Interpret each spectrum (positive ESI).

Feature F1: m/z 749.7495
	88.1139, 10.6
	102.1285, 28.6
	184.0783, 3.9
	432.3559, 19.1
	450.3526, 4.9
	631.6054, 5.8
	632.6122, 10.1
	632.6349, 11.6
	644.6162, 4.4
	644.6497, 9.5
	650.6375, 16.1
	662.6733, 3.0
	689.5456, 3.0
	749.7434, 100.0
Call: Low-mass fragments fit 102.1285 C6H16N+. RT 516 s.

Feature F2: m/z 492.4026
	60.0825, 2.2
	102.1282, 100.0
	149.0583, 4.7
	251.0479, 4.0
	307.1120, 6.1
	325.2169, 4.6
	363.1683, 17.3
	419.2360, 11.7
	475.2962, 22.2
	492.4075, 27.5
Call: Tentative formulas, best first: C30H54NO4+ (score 0.22, explains 36%). Low-mass fragments fit 102.1282 C6H16N+. RT 517 s.

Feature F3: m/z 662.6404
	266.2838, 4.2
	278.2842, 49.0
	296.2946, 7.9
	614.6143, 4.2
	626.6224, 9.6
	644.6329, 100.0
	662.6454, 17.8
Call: Tentatively the lipid Cer 43:2;O2 (C43H83NO3, [M+H]+). Confidence 0.59. RT 518 s.
Peak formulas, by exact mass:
  m/z 662.6454 C43H84NO3+ (precursor)
  m/z 644.6329 C43H82NO2+ loss of H2O
  m/z 626.6224 C43H80NO+ loss of 2 H2O
  m/z 296.2946 C19H38NO+
  m/z 278.2842 C19H36N+
  m/z 266.2838 C18H36N+

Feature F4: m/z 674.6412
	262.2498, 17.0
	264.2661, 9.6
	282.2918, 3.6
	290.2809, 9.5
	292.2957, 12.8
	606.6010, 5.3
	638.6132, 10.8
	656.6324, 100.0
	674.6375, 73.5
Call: Tentative formulas, best first: C44H84NO3+ (score 0.76, explains 47%). If right, neutral C44H83NO3, [M+H]+. Under C44H84NO3+: fragment formulas: 656.6324 C44H82NO2+, 606.6010 C43H76N+. Neutral losses: H2O to 656.6324. RT 518 s.

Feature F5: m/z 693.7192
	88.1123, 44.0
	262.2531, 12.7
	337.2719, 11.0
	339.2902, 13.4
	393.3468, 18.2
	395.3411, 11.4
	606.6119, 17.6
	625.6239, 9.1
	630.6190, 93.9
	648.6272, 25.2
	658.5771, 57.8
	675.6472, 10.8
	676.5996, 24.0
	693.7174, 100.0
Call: Reads as inorganic or metal-containing ion. A better scan would help confirm this. Confidence 0.78. RT 518 s.

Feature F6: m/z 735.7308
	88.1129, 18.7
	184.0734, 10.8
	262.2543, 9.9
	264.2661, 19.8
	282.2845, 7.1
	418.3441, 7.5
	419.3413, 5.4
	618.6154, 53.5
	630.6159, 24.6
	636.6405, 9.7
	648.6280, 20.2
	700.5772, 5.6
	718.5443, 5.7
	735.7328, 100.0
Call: Tentative formulas, best first: C47H95N2O3+ (score 0.21, explains 44%). Low-mass fragments fit 88.1129 C5H14N+. RT 521 s.

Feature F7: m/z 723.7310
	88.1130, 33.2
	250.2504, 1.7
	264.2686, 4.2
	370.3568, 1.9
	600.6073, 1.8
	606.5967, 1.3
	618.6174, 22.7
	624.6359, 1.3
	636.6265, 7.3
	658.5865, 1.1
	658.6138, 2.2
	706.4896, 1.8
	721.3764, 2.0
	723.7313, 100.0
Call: Tentative formulas, best first: C46H95N2O3+ (score 0.21, explains 47%). Low-mass fragments fit 88.1130 C5H14N+. RT 523 s.

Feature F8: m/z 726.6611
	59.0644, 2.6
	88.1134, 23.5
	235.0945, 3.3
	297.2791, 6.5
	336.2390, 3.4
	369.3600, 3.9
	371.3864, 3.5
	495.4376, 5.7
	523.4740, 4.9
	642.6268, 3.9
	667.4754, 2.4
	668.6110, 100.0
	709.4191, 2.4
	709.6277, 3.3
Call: Best ion formula, uncertain: C44H88NO6+. A better scan would help confirm this. RT 526 s.

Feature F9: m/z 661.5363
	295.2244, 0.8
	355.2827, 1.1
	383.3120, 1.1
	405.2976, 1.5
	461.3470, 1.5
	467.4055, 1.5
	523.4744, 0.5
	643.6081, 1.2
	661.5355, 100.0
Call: Best ion formula, uncertain: C39H74NaO6+. RT 528 s.
Peak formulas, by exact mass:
  m/z 661.5355 C39H74NaO6+ (precursor)
  m/z 523.4744 C33H63O4+
  m/z 467.4055 C27H56NaO4+
  m/z 405.2976 C23H42NaO4+
  m/z 383.3120 C21H44NaO4+
  m/z 295.2244 C16H32NaO3+

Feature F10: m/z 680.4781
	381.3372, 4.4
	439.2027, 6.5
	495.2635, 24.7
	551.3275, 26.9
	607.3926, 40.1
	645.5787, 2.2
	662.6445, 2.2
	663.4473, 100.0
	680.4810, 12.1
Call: Ion formula C42H67NO4P+; adduct and structure open. RT 528 s.

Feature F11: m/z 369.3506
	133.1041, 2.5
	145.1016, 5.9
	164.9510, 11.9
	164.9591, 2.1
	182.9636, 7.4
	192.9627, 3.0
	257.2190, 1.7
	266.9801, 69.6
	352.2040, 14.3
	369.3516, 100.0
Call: Ion formula C27H45+; adduct and structure open. A better scan would help confirm this. RT 529 s.

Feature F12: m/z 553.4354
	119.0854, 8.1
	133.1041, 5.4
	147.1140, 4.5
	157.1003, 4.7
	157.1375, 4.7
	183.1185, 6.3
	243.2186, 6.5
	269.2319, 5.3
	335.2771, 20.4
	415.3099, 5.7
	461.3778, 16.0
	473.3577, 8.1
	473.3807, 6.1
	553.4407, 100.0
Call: Best ion formula, uncertain: C40H57O+. A better scan would help confirm this. RT 530 s.

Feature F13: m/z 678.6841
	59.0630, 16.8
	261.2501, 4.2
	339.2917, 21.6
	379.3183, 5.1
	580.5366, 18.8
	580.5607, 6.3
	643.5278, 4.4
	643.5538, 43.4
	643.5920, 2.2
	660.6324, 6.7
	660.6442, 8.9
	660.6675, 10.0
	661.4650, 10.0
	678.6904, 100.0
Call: Reads as inorganic or metal-containing ion. Confidence 0.80. RT 530 s.

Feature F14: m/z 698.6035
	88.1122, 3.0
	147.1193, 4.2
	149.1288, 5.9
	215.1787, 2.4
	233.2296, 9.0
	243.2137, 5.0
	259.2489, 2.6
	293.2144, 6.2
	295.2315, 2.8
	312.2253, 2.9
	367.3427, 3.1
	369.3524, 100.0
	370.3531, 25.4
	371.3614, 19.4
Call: Ion C45H80NO4+, likely [M+NH4]+ of C45H76O4; structure open. A better scan would help confirm this. Confidence 0.75. RT 531 s.
Peak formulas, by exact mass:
  m/z 369.3524 C27H45+

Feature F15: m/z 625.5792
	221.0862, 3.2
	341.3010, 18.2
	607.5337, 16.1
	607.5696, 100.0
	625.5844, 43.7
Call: Best ion formula, uncertain: C39H77O5+. RT 535 s.
Peak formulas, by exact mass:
  m/z 625.5844 C39H77O5+ (precursor)
  m/z 607.5696 C39H75O4+ loss of H2O

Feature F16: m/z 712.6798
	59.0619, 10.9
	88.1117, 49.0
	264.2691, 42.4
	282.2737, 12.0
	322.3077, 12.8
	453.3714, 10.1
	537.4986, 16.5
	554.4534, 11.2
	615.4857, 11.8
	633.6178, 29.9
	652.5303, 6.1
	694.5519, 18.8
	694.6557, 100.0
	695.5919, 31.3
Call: Best ion formula, uncertain: C44H90NO5+. RT 536 s.

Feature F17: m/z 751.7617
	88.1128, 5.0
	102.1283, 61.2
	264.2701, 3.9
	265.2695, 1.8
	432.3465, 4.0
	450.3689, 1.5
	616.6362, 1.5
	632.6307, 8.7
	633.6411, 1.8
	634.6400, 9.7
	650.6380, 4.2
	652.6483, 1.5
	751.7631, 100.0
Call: Tentative formulas, best first: C48H99N2O3+ (score 0.14, explains 55%). Low-mass fragments fit 102.1283 C6H16N+, 88.1128 C5H14N+. RT 537 s.

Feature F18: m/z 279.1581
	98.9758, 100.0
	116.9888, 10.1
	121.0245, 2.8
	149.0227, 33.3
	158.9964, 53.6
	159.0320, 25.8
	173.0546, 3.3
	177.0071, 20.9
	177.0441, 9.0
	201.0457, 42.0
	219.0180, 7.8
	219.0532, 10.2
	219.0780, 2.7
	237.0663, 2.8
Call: Reads as calcium adduct ion (CaC10H27N2O4+). Confidence 0.73. RT 538 s.

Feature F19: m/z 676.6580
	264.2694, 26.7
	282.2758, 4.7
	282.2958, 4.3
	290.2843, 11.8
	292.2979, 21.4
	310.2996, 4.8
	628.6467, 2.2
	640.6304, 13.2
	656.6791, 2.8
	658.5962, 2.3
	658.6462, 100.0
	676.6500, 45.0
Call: Tentatively the lipid Cer 44:2;O2 (C44H85NO3, [M+H]+). A better scan would help confirm this. Confidence 0.54. RT 538 s.
Peak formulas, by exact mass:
  m/z 658.6462 C44H84NO2+ loss of H2O
  m/z 290.2843 C20H36N+
  m/z 264.2694 C18H34N+

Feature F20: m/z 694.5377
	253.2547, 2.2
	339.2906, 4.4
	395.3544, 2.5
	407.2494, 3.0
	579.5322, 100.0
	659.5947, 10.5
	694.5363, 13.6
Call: Best ion formula, uncertain: C37H77NO8P+. RT 539 s.

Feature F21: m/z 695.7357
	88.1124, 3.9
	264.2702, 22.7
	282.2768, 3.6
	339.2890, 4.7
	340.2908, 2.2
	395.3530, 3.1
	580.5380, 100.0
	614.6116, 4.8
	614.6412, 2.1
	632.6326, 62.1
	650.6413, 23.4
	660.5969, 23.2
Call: Reads as inorganic or metal-containing ion. Confidence 0.80. RT 539 s.

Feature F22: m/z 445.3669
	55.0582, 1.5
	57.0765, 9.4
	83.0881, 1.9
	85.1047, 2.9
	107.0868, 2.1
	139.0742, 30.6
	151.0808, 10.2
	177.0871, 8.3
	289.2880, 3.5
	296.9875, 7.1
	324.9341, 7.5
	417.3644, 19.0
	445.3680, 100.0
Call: Best ion formula, uncertain: C29H49O3+. A better scan would help confirm this. RT 540 s.

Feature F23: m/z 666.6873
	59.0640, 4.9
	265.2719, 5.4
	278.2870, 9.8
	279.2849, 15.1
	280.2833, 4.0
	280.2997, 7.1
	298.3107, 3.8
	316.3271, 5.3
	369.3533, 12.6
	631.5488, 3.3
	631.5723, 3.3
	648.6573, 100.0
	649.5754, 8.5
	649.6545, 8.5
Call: Reads as inorganic or metal-containing ion. A better scan would help confirm this. Confidence 0.77. RT 540 s.

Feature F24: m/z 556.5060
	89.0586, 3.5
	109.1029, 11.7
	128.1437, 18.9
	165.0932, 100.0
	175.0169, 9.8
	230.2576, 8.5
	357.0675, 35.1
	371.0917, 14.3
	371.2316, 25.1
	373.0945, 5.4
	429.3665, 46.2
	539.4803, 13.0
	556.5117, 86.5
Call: Neutral losses: NH3 to 539.4803. Low-mass fragments fit 128.1437 C8H18N+. RT 545 s.

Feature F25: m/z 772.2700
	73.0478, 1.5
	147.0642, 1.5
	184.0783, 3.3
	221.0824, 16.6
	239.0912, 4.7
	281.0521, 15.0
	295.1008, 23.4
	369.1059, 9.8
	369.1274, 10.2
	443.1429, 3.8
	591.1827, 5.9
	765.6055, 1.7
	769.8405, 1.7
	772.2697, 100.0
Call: Reads as siloxane background ion. Confidence 0.95. RT 548 s.

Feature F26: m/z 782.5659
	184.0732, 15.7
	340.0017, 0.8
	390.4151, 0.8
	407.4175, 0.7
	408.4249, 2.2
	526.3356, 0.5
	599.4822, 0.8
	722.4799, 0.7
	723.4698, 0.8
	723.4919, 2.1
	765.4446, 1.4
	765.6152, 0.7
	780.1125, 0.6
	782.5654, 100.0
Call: Tentatively the lipid PC 36:4 (C44H80NO8P, [M+H]+). Confidence 0.58. RT 549 s.
Peak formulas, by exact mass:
  m/z 782.5654 C44H81NO8P+ (precursor)
  m/z 723.4919 C41H72O8P+ loss of C3H9N
  m/z 184.0732 C5H15NO4P+

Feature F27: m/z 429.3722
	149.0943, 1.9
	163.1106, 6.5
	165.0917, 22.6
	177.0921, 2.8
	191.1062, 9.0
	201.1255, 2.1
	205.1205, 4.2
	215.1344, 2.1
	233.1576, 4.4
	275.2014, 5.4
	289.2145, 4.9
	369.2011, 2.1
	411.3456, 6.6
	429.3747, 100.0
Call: Ion formula C29H49O2+; adduct and structure open. A better scan would help confirm this. Confidence 0.97. RT 550 s.
Peak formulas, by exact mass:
  m/z 429.3747 C29H49O2+ (precursor)
  m/z 289.2145 C19H29O2+
  m/z 275.2014 C18H27O2+
  m/z 191.1062 C12H15O2+
  m/z 177.0921 C11H13O2+
  m/z 165.0917 C10H13O2+

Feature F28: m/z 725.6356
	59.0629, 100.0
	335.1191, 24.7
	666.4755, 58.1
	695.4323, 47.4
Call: Best ion formula, uncertain: C43H85N2O6+. This ion alone may not settle the call. RT 551 s.

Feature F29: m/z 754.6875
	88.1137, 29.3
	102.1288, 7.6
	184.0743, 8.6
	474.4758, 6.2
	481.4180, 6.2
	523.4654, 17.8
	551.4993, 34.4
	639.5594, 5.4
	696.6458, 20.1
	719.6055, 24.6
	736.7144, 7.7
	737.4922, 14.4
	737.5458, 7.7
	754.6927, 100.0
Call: Ion formula C46H92NO6+; adduct and structure open. A better scan would help confirm this. RT 551 s.

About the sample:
Organism: Homo sapiens
Clinical group: control
Material: plasma
Project: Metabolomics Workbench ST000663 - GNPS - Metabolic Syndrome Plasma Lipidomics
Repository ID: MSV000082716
